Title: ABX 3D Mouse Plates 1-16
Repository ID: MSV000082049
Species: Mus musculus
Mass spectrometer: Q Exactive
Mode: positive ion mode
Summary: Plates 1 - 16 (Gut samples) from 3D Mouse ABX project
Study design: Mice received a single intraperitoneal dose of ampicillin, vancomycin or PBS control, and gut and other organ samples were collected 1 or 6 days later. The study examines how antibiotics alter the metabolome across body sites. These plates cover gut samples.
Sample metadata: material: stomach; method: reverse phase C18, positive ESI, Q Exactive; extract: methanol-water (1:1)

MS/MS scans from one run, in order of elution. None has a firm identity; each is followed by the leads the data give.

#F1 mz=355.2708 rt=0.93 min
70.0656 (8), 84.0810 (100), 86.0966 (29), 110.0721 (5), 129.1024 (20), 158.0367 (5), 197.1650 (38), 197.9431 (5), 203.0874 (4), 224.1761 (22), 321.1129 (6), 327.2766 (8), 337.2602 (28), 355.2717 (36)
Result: C18H35N4O3+; most likely C18H34N4O3 as [M+H]+. No structure assigned. Confidence 0.70.
Peaks:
70.0656 = C4H8N+
84.0810 = C5H10N+
86.0966 = C5H12N+
110.0721 = C5H8N3+
129.1024 = C6H13N2O+
197.1650 = C11H21N2O+ loss of C7H14N2O2
224.1761 = C12H22N3O+ loss of C6H13NO2
327.2766 = C17H35N4O2+ loss of CO
337.2602 = C18H33N4O2+ loss of H2O
355.2717 = C18H35N4O3+ precursor

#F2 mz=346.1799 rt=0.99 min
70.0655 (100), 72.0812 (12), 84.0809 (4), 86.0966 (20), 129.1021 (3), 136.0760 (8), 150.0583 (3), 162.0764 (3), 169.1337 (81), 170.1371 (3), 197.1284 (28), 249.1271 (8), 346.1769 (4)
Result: [M+H]+ of C15H27N3O4S; probably Pro-Val-Met, CSCCC(NC(=O)C(NC(=O)C1CCCN1)C(C)C)C(=O)O or a near isomer. Likely class: Carboxylic acids and derivatives. Confidence 0.72.
Candidates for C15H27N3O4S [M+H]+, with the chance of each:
Pro-Val-Met, CSCCC(NC(=O)C(NC(=O)C1CCCN1)C(C)C)C(=O)O: 72%
something else: 28%
Peaks:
70.0655 = C4H8N+
72.0812 = C4H10N+
84.0809 = C5H10N+
86.0966 = C5H12N+
136.0760 = C8H10NO+
169.1337 = C9H17N2O+ loss of C6H11NO3S
197.1284 = C10H17N2O2+ loss of C5H11NO2S
249.1271 = C10H21N2O3S+ loss of C5H7NO
346.1769 = C15H28N3O4S+ precursor

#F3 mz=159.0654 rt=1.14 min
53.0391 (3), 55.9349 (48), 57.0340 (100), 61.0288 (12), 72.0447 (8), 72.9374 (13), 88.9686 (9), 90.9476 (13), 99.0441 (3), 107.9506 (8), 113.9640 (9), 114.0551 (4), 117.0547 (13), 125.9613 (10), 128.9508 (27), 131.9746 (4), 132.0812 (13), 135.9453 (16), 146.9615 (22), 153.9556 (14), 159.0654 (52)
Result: Best ion formula, uncertain: C7H11O4+.

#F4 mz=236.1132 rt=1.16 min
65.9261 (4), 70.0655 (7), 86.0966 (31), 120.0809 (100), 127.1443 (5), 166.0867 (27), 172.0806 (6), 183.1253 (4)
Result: Composition C9H18NO6+; not identified further. A better scan would help confirm this. Confidence 0.90.

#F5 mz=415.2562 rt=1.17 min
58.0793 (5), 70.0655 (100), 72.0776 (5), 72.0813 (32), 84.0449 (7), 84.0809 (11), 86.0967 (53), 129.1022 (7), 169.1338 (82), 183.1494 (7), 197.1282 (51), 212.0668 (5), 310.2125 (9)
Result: C19H35N4O6+; most likely C19H34N4O6 as [M+H]+. No structure assigned. Confidence 0.78.
Peaks:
70.0655 = C4H8N+
72.0813 = C4H10N+
84.0449 = C4H6NO+
84.0809 = C5H10N+
86.0967 = C5H12N+
129.1022 = C6H13N2O+
169.1338 = C9H17N2O+
183.1494 = C10H19N2O+
197.1282 = C10H17N2O2+
212.0668 = C8H10N3O4+
310.2125 = C16H28N3O3+ loss of C3H7NO3

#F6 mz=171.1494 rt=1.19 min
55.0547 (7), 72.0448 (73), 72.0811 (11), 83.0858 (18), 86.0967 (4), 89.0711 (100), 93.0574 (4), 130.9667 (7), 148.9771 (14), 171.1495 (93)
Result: C9H19N2O+; most likely C9H18N2O as [M+H]+. No structure assigned. Confidence 0.89.
Candidates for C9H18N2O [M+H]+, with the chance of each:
3-Cyclohexyl-1,1-dimethylurea, CN(C)C(=O)NC1CCCCC1: 28%
something else: 72%
Peaks:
55.0547 = C4H7+ loss of C5H12N2O
72.0448 = C3H6NO+ loss of C6H13N
72.0811 = C4H10N+ loss of C5H9NO
83.0858 = C6H11+ loss of C3H8N2O
89.0711 = C3H9N2O+ loss of C6H10
171.1495 = C9H19N2O+ precursor

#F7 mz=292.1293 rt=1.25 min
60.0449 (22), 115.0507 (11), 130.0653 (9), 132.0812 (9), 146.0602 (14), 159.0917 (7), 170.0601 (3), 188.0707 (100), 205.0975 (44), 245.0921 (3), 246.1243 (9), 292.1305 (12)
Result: [M+H]+ of C14H17N3O4; probably NC(CO)C(=O)NC(Cc1c[nH]c2ccccc12)C(=O)O or a near isomer. Likely class: Carboxylic acids and derivatives. Confidence 0.74.
Candidates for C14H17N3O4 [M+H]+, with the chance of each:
NC(CO)C(=O)NC(Cc1c[nH]c2ccccc12)C(=O)O: 74%
something else: 26%
Peaks:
60.0449 = C2H6NO+
115.0507 = C4H7N2O2+ loss of C10H11NO2
130.0653 = C9H8N+ loss of C5H10N2O4
132.0812 = C9H10N+ loss of C5H8N2O4
146.0602 = C9H8NO+ loss of C5H10N2O3
159.0917 = C10H11N2+ loss of C4H7NO4
188.0707 = C11H10NO2+ loss of C3H8N2O2
205.0975 = C11H13N2O2+ loss of C3H5NO2
246.1243 = C13H16N3O2+ loss of CH2O2
292.1305 = C14H18N3O4+ precursor

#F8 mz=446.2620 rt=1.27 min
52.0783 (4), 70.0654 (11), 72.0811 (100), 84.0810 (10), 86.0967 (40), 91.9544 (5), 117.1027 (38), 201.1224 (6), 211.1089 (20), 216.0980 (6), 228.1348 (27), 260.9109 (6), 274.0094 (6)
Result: C19H36N5O7+; most likely C19H35N5O7 as [M+H]+. No structure assigned. Confidence 0.78.
Peaks:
70.0654 = C4H8N+
72.0811 = C4H10N+
84.0810 = C5H10N+
86.0967 = C5H12N+
117.1027 = C5H13N2O+
211.1089 = C10H15N2O3+
216.0980 = C8H14N3O4+
228.1348 = C10H18N3O3+

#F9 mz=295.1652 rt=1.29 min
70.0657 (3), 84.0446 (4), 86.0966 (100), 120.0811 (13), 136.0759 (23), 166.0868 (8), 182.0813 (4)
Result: Tentatively H-Leu-Tyr-OH, CC(C)CC(N)C(=O)NC(Cc1ccc(O)cc1)C(=O)O or a related isomer (C15H22N2O4, [M+H]+). Likely class: Carboxylic acids and derivatives. Confidence 0.55.
Candidates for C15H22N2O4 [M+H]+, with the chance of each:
H-Leu-Tyr-OH, CC(C)CC(N)C(=O)NC(Cc1ccc(O)cc1)C(=O)O: 55%
Ile-Tyr, CCC(C)C(N)C(=O)NC(Cc1ccc(O)cc1)C(=O)O: 11%
something else: 34%
Peaks:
86.0966 = C5H12N+
120.0811 = C8H10N+ loss of C7H13NO4
136.0759 = C8H10NO+ loss of C7H13NO3
166.0868 = C9H12NO2+ loss of C6H11NO2

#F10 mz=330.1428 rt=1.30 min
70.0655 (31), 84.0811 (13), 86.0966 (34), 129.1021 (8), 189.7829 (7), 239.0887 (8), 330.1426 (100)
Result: C15H21N3NaO4+; most likely C15H21N3O4 as [M+Na]+. No structure assigned. This ion alone may not settle the call. Confidence 0.83.
Peaks:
70.0655 = C4H8N+
84.0811 = C5H10N+
86.0966 = C5H12N+
129.1021 = C6H13N2O+
330.1426 = C15H21N3NaO4+ precursor

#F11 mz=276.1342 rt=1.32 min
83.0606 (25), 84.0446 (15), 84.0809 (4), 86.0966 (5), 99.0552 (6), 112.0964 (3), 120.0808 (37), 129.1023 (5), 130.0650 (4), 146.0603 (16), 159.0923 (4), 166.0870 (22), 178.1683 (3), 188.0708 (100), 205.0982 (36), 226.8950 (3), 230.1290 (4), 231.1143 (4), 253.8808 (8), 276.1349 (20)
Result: Tentatively Alanyl-tryptophan, CC(N)C(=O)NC(Cc1c[nH]c2ccccc12)C(=O)O or a related isomer (C14H17N3O3, [M+H]+). Likely class: Carboxylic acids and derivatives. Confidence 0.67.
Candidates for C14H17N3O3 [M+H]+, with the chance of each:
Alanyl-tryptophan, CC(N)C(=O)NC(Cc1c[nH]c2ccccc12)C(=O)O: 67%
something else: 33%
Peaks:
83.0606 = C4H7N2+ loss of C10H11NO3
84.0446 = C4H6NO+ loss of C10H12N2O2
86.0966 = C5H12N+ loss of C9H6N2O3
99.0552 = C4H7N2O+ loss of C10H11NO2
120.0808 = C8H10N+ loss of C6H8N2O3
129.1023 = C6H13N2O+ loss of C8H5NO2
146.0603 = C9H8NO+ loss of C5H10N2O2
159.0923 = C10H11N2+ loss of C4H7NO3
166.0870 = C9H12NO2+ loss of C5H6N2O
188.0708 = C11H10NO2+ loss of C3H8N2O
205.0982 = C11H13N2O2+ loss of C3H5NO
276.1349 = C14H18N3O3+ precursor

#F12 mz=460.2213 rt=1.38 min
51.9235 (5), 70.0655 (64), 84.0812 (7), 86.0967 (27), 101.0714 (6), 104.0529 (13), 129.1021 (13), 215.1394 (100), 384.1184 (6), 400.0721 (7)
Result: C19H34N5O6S+; most likely C19H33N5O6S as [M+H]+. No structure assigned. Confidence 0.84.
Candidates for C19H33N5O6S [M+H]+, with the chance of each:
CSCCC(N)C(=O)NC(CC(N)=O)C(=O)N1CCCC1C(=O)NC(C(=O)O)C(C)C (in silico): 14%
something else: 86%
Peaks:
70.0655 = C4H8N+
84.0812 = C5H10N+
86.0967 = C5H12N+
101.0714 = C4H9N2O+
104.0529 = C4H10NS+
129.1021 = C6H13N2O+
215.1394 = C10H19N2O3+

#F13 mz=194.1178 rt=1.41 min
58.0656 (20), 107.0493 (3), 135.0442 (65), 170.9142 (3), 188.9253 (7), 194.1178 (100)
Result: [M]+ of C11H16NO2; best candidate, uncertain: (4-carboxyphenyl)methyl-trimethylazanium, C[N+](C)(C)Cc1ccc(C(=O)O)cc1. Confidence 0.58.
Candidates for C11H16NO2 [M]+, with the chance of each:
(4-carboxyphenyl)methyl-trimethylazanium, C[N+](C)(C)Cc1ccc(C(=O)O)cc1: 58%
(3-carboxyphenyl)methyl-trimethylazanium, C[N+](C)(C)Cc1cccc(C(=O)O)c1: 6%
something else: 36%
Peaks:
58.0656 = C3H8N+ loss of C8H8O2
107.0493 = C7H7O+ loss of C4H9NO
135.0442 = C8H7O2+ loss of C3H9N
194.1178 = C11H16NO2+ precursor

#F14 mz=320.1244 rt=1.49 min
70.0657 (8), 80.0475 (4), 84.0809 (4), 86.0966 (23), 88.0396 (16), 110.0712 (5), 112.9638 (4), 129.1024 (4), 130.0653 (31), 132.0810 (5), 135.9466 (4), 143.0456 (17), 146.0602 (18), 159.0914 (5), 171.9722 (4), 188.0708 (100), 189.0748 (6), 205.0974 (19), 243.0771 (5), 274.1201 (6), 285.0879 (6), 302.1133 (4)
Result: [M+H]+ of C15H17N3O5; probably aspartyltryptophan, NC(CC(=O)O)C(=O)NC(Cc1c[nH]c2ccccc12)C(=O)O or a near isomer. Likely class: Carboxylic acids and derivatives. Confidence 0.72.
Candidates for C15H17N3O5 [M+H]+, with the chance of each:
aspartyltryptophan, NC(CC(=O)O)C(=O)NC(Cc1c[nH]c2ccccc12)C(=O)O: 72%
NC(CC(=O)NC(Cc1c[nH]c2ccccc12)C(=O)O)C(=O)O: 3%
something else: 25%
Peaks:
70.0657 = C4H8N+
86.0966 = C5H12N+
88.0396 = C3H6NO2+
110.0712 = C5H8N3+
129.1024 = C6H13N2O+ loss of C9H5NO4
130.0653 = C9H8N+ loss of C6H10N2O5
132.0810 = C9H10N+ loss of C6H8N2O5
143.0456 = C5H7N2O3+ loss of C10H11NO2
146.0602 = C9H8NO+ loss of C6H10N2O4
159.0914 = C10H11N2+ loss of C5H7NO5
188.0708 = C11H10NO2+ loss of C4H8N2O3
205.0974 = C11H13N2O2+ loss of C4H5NO3
243.0771 = C13H11N2O3+ loss of C2H7NO2
285.0879 = C15H13N2O4+ loss of H2O + NH3
302.1133 = C15H16N3O4+ loss of H2O

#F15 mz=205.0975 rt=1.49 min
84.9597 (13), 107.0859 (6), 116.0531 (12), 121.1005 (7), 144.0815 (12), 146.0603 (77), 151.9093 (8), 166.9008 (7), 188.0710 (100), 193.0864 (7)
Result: [M+H]+ of C11H12N2O2, probably Tryptophan, NC(Cc1c[nH]c2ccccc12)C(=O)O. Likely class: Indoles and derivatives. Confidence 0.80.
Candidates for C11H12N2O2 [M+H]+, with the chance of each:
Tryptophan, NC(Cc1c[nH]c2ccccc12)C(=O)O: 80%
something else: 20%
Peaks:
107.0859 = C8H11+ loss of C3H2N2O2
121.1005 = C9H13+ loss of C2N2O2
144.0815 = C10H10N+ loss of CH3NO2
146.0603 = C9H8NO+ loss of C2H5NO
188.0710 = C11H10NO2+ loss of NH3

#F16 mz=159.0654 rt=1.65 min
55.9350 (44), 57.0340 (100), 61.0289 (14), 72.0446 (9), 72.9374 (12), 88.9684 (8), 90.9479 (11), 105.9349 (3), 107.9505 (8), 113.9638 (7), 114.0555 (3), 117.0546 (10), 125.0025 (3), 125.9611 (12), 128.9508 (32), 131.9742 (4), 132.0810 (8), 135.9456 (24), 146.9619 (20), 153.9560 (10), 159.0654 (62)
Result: Best ion formula, uncertain: C7H11O4+.

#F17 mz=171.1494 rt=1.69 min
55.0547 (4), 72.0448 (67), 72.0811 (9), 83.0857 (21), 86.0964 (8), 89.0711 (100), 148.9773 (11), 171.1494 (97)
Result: C9H19N2O+; most likely C9H18N2O as [M+H]+. No structure assigned. Confidence 0.89.
Candidates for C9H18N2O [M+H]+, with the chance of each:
3-Cyclohexyl-1,1-dimethylurea, CN(C)C(=O)NC1CCCCC1: 28%
something else: 72%
Peaks:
55.0547 = C4H7+ loss of C5H12N2O
72.0448 = C3H6NO+ loss of C6H13N
72.0811 = C4H10N+ loss of C5H9NO
83.0857 = C6H11+ loss of C3H8N2O
86.0964 = C5H12N+ loss of C4H7NO
89.0711 = C3H9N2O+ loss of C6H10
171.1494 = C9H19N2O+ precursor

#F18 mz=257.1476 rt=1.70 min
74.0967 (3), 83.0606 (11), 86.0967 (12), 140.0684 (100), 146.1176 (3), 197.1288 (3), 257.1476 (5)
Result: Best ion formula, uncertain: C10H22N2NaO4+. A better scan would help confirm this. Confidence 0.75.
Peaks:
83.0606 = C4H7N2+ loss of C6H15NaO4
86.0967 = C5H12N+ loss of C5H10NNaO4
140.0684 = C5H11NNaO2+ loss of C5H11NO2
257.1476 = C10H22N2NaO4+ precursor

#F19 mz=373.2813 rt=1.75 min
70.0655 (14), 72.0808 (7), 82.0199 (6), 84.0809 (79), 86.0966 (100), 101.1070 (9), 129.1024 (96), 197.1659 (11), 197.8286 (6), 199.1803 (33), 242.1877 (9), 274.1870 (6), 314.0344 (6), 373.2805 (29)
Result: C18H37N4O4+; most likely C18H36N4O4 as [M+H]+. No structure assigned. Likely class: Polypeptides. Confidence 0.99.
Candidates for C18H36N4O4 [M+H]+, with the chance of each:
Lys-Leu-Leu, CC(C)CC(NC(=O)C(CC(C)C)NC(=O)C(N)CCCCN)C(=O)O: 8%
Lys-Leu-Ile, CCC(C)C(NC(=O)C(CC(C)C)NC(=O)C(N)CCCCN)C(=O)O: 4%
Lys-Ile-Leu, CCC(C)C(NC(=O)C(N)CCCCN)C(=O)NC(CC(C)C)C(=O)O: 4%
Lys-Ile-Ile, CCC(C)C(NC(=O)C(NC(=O)C(N)CCCCN)C(C)CC)C(=O)O: 4%
something else: 80%
Peaks:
70.0655 = C4H8N+
72.0808 = C4H10N+
84.0809 = C5H10N+
86.0966 = C5H12N+
101.1070 = C5H13N2+
129.1024 = C6H13N2O+
197.1659 = C11H21N2O+ loss of C7H16N2O3
199.1803 = C11H23N2O+ loss of C7H14N2O3
373.2805 = C18H37N4O4+ precursor

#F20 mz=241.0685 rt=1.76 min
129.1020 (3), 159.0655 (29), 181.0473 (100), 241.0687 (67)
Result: [M+Na]+ of C9H14O6; best candidate, uncertain: triacetin, CC(=O)OCC(COC(C)=O)OC(C)=O. Likely class: Glycerolipids. Confidence 0.69.
Candidates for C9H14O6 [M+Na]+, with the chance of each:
triacetin, CC(=O)OCC(COC(C)=O)OC(C)=O: 69%
something else: 31%
Peaks:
159.0655 = C7H11O4+ loss of C2H3NaO2
181.0473 = C7H10NaO4+ loss of C2H4O2
241.0687 = C9H14NaO6+ precursor

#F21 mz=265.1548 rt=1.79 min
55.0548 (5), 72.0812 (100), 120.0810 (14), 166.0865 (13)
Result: [M+H]+ of C14H20N2O3; probably Valylphenylalanine, CC(C)C(N)C(=O)NC(Cc1ccccc1)C(=O)O or a near isomer. Likely class: Carboxylic acids and derivatives. Confidence 0.77.
Candidates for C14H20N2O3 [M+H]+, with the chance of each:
Valylphenylalanine, CC(C)C(N)C(=O)NC(Cc1ccccc1)C(=O)O: 77%
something else: 23%
Peaks:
55.0548 = C4H7+
72.0812 = C4H10N+ loss of C10H11NO3
120.0810 = C8H10N+ loss of C6H11NO3
166.0865 = C9H12NO2+ loss of C5H9NO

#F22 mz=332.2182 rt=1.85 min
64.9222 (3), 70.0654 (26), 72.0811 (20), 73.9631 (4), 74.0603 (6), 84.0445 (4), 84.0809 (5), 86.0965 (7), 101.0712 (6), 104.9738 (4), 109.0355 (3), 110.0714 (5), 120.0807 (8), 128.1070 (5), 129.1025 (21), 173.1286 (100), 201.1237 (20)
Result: C15H30N3O5+; most likely C15H29N3O5 as [M+H]+. No structure assigned. Confidence 0.95.
Candidates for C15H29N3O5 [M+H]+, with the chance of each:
Thr-Val-Leu, CC(C)CC(NC(=O)C(NC(=O)C(N)C(C)O)C(C)C)C(=O)O: 20%
Thr-Val-Ile, CCC(C)C(NC(=O)C(NC(=O)C(N)C(C)O)C(C)C)C(=O)O: 14%
something else: 66%
Peaks:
70.0654 = C4H8N+
72.0811 = C4H10N+
74.0603 = C3H8NO+
84.0809 = C5H10N+
86.0965 = C5H12N+
101.0712 = C4H9N2O+
110.0714 = C5H8N3+
120.0807 = C8H10N+
128.1070 = C7H14NO+
129.1025 = C6H13N2O+
173.1286 = C8H17N2O2+ loss of C7H13NO3
201.1237 = C9H17N2O3+ loss of C6H13NO2
